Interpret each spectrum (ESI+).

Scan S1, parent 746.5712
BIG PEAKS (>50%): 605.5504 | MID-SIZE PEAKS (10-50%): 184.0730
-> The ion is C41H81NO8P+. Class: Glycerophospholipids. Observed at 7.5 min.
Fragment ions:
605.5504 = C39H73O4+
184.0730 = C5H15NO4P+

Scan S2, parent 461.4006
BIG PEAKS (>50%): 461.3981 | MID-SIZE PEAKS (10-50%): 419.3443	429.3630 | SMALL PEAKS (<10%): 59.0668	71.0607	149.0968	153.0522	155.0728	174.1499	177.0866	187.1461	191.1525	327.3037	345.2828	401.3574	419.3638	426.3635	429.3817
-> The ion is C30H53O3+. A better scan would help confirm this. Observed at 5.2 min.

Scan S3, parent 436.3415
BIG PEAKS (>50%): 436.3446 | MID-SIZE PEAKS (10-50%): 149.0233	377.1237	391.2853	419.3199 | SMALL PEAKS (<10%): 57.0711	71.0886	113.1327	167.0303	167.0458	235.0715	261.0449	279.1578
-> Likely formula C26H42O4 ([M+NH4]+, ion C26H46NO4+). Class: Benzene and substituted derivatives. A better scan would help confirm this. Observed at 5.6 min.
Fragment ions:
436.3446 = C26H46NO4+ precursor
391.2853 = C24H39O4+ loss of C2H7N
279.1578 = C16H23O4+
149.0233 = C8H5O3+
113.1327 = C8H17+

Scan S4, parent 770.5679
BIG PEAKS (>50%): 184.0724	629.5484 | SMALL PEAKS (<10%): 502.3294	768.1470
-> Tentative composition C43H81NO8P+. Class: Glycerophospholipids. Observed at 7.3 min.
Fragment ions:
629.5484 = C41H73O4+
184.0724 = C5H15NO4P+

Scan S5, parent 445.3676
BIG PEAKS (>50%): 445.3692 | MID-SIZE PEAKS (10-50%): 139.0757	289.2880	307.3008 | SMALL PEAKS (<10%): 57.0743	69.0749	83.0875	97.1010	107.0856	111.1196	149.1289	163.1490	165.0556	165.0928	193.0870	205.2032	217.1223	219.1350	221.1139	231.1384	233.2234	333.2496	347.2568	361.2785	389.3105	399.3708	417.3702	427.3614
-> Tentative composition C29H49O3+. A better scan would help confirm this. Observed at 6.8 min.
Fragment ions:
445.3692 = C29H49O3+ precursor
417.3702 = C28H49O2+ loss of CO
347.2568 = C22H35O3+ loss of C7H14
307.3008 = C21H39O+
289.2880 = C21H37+
231.1384 = C15H19O2+
217.1223 = C14H17O2+
139.0757 = C8H11O2+
107.0856 = C8H11+
97.1010 = C7H13+
Ranked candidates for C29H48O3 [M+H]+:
CC(=O)Oc1cc(C)c2c(c1)CCC(C)(CCCC(C)CCCC(C)CCCC(C)C)O2: 12%
CC(=CCC1=C(C)C(=O)C2(C)OC2(C)C1=O)CCCC(C)CCCC(C)CCCC(C)C: 4%
other: 84%

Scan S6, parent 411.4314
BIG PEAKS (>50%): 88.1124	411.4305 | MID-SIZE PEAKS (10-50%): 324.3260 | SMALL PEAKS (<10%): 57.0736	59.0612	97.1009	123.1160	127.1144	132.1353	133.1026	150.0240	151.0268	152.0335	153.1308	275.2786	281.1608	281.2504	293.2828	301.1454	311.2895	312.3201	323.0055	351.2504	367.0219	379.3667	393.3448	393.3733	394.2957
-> Likely formula C26H55N2O ([M]+, ion C26H55N2O+). Class: Fatty Acyls. Observed at 4.5 min.
Fragment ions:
411.4305 = C26H55N2O+ precursor
324.3260 = C21H42NO+ loss of C5H13N
88.1124 = C5H14N+
Ranked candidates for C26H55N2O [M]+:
dimethyl-[3-(octadecanoylamino)propyl]-propylazanium, CCCCCCCCCCCCCCCCCC(=O)NCCC[N+](C)(C)CCC: 36%
diethyl-methyl-[3-(octadecanoylamino)propyl]azanium, CCCCCCCCCCCCCCCCCC(=O)NCCC[N+](C)(CC)CC: 16%
CCCCCCCCCCCCCCCCCC(=O)NC(CC)[N+](C)(C)CCC (in silico): 4%
other: 44%

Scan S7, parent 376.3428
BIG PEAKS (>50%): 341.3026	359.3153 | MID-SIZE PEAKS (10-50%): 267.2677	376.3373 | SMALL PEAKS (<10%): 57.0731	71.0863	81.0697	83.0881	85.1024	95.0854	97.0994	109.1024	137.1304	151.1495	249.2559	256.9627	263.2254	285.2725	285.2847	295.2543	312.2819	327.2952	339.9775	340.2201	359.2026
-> The ion is C21H46NO4+. This ion alone may not settle the call. Observed at 3.7 min.

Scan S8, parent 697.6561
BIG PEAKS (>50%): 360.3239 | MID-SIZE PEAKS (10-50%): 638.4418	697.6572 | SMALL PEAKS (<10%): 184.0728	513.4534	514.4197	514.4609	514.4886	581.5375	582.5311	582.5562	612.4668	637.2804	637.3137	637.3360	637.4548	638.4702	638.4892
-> Tentative composition C44H86N2NaO2+. Observed at 4.6 min.
Fragment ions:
697.6572 = C44H86N2NaO2+ precursor
514.4609 = C32H61NNaO2+

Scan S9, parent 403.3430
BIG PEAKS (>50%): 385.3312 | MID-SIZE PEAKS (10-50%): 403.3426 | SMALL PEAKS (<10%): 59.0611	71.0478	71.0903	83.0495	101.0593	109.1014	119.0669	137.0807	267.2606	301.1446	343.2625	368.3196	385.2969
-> Tentatively [3-hydroxy-2,2-bis(hydroxymethyl)propyl] octadecanoate, CCCCCCCCCCCCCCCCCC(=O)OCC(CO)(CO)CO or a related isomer (C23H46O5, [M+H]+). Class: Fatty Acyls. Observed at 3.5 min.
Fragment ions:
403.3426 = C23H47O5+ precursor
385.3312 = C23H45O4+ loss of H2O
101.0593 = C5H9O2+
Ranked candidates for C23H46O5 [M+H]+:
[3-hydroxy-2,2-bis(hydroxymethyl)propyl] octadecanoate, CCCCCCCCCCCCCCCCCC(=O)OCC(CO)(CO)CO: 22%
CC(CCC(C(=O)OCC(CO)(CO)CO)C(C)CC(C)(C)C)CC(C)(C)C: 6%
other: 72%

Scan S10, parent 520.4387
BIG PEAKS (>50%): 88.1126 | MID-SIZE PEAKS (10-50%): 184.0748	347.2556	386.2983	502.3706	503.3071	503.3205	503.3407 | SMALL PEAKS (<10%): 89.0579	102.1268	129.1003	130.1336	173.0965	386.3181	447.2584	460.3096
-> Low-mass fragments fit 102.1268 C6H16N+, 88.1126 C5H14N+. No formula scored well. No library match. Observed at 5.1 min.

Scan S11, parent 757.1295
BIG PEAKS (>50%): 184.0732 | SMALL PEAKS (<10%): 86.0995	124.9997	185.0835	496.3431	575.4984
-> Ranked ion formulas (unconfirmed): C21H34N4O24P+ 0.14. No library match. Observed at 6.4 min.

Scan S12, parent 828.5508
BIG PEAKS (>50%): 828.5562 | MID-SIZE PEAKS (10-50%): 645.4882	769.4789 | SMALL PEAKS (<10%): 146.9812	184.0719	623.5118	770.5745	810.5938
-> Likely formula C46H80NO8P ([M+Na]+, ion C46H80NNaO8P+). Class: Glycerophospholipids. Observed at 6.1 min.
Fragment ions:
828.5562 = C46H80NNaO8P+ precursor
769.4789 = C43H71NaO8P+ loss of C3H9N
623.5118 = C36H73NaO4P+
146.9812 = C2H5NaO4P+

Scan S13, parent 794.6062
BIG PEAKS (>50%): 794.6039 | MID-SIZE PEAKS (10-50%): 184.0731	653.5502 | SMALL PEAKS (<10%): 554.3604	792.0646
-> Likely formula C46H84NO7P ([M+H]+, ion C46H85NO7P+). Class: Glycerophospholipids. Observed at 7.1 min.
Fragment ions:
794.6039 = C46H85NO7P+ precursor
184.0731 = C5H15NO4P+

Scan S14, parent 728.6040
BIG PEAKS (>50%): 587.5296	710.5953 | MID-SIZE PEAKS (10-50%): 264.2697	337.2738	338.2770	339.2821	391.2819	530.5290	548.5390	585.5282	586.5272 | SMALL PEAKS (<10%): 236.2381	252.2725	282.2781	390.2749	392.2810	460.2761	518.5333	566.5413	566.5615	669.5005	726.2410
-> Tentative composition C42H82NO8+. Class: Sphingolipids. Observed at 6.9 min.
Fragment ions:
710.5953 = C42H80NO7+ loss of H2O
548.5390 = C36H70NO2+
530.5290 = C36H68NO+
392.2810 = C23H38NO4+
391.2819 = C24H39O4+
337.2738 = C21H37O3+
264.2697 = C18H34N+
236.2381 = C16H30N+

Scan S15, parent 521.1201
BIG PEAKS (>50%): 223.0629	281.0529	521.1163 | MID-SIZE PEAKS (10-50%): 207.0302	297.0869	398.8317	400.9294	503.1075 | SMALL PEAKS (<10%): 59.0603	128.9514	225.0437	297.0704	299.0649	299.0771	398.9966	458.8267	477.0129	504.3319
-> Likely siloxane background ion. Observed at 4.4 min.

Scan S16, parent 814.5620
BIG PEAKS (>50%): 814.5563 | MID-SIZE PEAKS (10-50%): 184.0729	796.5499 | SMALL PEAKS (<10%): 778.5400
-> Tentative composition C44H81NO10P+. Class: Glycerophospholipids. Observed at 3.9 min.
Fragment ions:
814.5563 = C44H81NO10P+ precursor
796.5499 = C44H79NO9P+ loss of H2O
778.5400 = C44H77NO8P+ loss of 2 H2O
184.0729 = C5H15NO4P+

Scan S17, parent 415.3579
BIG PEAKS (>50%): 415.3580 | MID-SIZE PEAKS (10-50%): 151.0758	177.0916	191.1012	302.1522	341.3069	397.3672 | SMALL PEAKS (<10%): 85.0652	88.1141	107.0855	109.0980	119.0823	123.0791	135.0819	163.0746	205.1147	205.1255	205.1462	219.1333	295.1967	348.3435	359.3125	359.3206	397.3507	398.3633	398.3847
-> Tentative composition C28H47O2+. Observed at 5.1 min.

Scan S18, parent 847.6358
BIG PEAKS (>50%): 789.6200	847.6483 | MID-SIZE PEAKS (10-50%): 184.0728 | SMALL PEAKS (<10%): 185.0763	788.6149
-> Tentative composition C50H89NO7P+. What was isolated is the M+1 isotope of that ion. Observed at 7.4 min.

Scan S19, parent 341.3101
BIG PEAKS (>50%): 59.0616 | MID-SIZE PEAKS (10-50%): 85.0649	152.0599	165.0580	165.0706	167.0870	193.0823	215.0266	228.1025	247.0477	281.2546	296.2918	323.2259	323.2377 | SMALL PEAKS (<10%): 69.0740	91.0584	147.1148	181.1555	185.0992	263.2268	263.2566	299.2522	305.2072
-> Low-mass fragments fit 85.0649 C5H9O+. No formula scored well. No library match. Observed at 3.1 min.

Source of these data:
Sample metadata: run type: pooled QC; method: positive mode QTOF
Title: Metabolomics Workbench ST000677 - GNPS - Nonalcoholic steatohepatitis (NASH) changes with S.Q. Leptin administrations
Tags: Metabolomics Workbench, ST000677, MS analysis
